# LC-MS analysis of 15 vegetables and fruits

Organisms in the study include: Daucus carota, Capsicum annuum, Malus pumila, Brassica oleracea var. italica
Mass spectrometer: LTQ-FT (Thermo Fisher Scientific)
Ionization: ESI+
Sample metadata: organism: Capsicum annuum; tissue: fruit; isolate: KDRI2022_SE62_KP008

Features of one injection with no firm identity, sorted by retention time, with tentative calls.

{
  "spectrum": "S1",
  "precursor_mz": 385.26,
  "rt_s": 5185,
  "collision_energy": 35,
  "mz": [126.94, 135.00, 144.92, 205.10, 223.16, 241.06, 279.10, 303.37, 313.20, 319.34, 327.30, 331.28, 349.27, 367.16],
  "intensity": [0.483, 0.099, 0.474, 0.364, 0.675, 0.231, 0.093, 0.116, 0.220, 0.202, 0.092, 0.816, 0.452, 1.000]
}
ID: Ion formula probably C21H37O6+. The call may need more than this one scan.

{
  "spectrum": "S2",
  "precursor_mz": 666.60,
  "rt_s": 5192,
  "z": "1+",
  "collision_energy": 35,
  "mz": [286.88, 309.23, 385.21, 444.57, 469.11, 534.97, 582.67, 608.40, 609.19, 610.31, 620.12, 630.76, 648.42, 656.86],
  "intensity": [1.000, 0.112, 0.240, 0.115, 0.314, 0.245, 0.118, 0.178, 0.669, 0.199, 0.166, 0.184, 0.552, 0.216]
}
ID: Ion formula probably C41H80NO5+. The call may need more than this one scan.

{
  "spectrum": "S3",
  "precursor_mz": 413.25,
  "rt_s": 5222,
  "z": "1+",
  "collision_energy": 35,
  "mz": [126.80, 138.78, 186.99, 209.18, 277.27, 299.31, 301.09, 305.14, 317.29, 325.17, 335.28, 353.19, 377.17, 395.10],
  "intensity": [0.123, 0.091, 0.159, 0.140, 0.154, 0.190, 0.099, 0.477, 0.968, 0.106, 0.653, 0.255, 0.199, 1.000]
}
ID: Ion formula probably C22H37O7+. The call may need more than this one scan.

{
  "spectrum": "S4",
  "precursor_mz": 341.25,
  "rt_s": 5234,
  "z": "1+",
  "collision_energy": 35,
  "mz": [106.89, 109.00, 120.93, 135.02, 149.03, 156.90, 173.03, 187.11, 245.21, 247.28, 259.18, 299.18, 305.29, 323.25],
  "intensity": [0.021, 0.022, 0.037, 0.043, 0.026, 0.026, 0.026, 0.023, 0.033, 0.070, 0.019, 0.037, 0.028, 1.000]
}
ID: Ion formula probably C23H33O2+. The call may need more than this one scan.

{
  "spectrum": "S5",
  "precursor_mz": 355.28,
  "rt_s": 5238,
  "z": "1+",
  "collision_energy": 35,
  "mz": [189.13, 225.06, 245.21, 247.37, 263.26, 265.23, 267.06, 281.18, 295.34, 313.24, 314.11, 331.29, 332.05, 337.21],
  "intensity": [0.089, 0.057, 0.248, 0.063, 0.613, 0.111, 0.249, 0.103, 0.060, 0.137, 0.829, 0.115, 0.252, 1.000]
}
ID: Ion formula probably C21H39O4+. The call may need more than this one scan.

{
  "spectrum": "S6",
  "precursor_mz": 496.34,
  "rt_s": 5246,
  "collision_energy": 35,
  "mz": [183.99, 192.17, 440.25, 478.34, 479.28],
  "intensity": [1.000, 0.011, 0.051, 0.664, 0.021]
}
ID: Ion formula probably C24H51NO7P+. The call may need more than this one scan.

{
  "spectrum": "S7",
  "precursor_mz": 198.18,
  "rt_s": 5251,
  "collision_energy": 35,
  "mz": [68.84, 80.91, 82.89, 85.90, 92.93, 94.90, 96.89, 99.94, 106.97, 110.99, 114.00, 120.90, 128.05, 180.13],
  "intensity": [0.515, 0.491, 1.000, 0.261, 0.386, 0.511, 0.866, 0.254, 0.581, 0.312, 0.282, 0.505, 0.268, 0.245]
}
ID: Ion formula probably C12H24NO+. The call may need more than this one scan.

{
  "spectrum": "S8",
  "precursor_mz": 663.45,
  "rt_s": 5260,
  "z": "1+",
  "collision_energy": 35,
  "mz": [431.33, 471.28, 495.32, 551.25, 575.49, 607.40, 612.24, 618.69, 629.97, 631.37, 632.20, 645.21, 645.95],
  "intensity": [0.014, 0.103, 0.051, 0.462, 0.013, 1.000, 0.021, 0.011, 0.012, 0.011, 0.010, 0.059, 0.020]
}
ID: Ion formula probably C42H64O4P+. The call may need more than this one scan.

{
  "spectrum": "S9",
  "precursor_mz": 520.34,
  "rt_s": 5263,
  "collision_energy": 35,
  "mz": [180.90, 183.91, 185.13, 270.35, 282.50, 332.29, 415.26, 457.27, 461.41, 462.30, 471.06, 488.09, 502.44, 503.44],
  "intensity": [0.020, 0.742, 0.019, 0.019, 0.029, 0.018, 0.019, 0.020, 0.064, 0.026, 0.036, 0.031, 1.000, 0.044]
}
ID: Ion formula probably C26H51NO7P+. The call may need more than this one scan.

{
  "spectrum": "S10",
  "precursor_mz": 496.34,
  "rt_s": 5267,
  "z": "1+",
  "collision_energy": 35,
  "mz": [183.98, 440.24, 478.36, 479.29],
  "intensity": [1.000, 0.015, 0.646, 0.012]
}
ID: Ion formula probably C24H51NO7P+. The call may need more than this one scan. Estimated probability 0.84.

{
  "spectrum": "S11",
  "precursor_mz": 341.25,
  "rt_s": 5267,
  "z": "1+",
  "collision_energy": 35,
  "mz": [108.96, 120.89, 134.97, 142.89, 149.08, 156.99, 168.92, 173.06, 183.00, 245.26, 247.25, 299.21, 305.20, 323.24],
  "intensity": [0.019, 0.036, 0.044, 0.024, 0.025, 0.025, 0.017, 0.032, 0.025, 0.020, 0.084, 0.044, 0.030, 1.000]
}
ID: Ion formula probably C23H33O2+. The call may need more than this one scan. Estimated probability 0.78.

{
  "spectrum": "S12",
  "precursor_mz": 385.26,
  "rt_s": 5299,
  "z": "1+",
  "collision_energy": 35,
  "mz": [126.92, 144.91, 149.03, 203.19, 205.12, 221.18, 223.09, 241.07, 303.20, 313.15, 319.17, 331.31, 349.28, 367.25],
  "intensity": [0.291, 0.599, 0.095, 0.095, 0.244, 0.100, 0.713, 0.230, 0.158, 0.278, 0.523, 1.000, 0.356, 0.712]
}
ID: Ion formula probably C21H37O6+. The call may need more than this one scan.

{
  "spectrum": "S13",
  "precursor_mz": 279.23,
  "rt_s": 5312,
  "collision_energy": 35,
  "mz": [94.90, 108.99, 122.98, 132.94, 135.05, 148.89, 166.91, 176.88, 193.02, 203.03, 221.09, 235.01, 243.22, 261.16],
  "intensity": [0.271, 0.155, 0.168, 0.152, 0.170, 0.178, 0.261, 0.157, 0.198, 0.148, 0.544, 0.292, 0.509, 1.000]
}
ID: Ion formula probably C18H31O2+. The call may need more than this one scan.

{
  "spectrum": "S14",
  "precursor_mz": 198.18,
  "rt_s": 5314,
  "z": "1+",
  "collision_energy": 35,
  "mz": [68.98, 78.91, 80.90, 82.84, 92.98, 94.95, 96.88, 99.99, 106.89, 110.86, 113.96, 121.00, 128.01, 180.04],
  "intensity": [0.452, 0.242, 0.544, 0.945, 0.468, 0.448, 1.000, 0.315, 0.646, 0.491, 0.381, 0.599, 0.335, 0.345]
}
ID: Ion formula probably C12H24NO+. The call may need more than this one scan.

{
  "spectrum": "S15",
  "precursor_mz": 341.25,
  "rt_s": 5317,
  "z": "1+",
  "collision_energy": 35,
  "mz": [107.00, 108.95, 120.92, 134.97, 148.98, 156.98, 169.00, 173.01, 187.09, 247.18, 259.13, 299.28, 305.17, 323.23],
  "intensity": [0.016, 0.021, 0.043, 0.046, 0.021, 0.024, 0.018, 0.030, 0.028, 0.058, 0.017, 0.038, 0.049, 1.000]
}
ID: Ion formula probably C23H33O2+. The call may need more than this one scan.
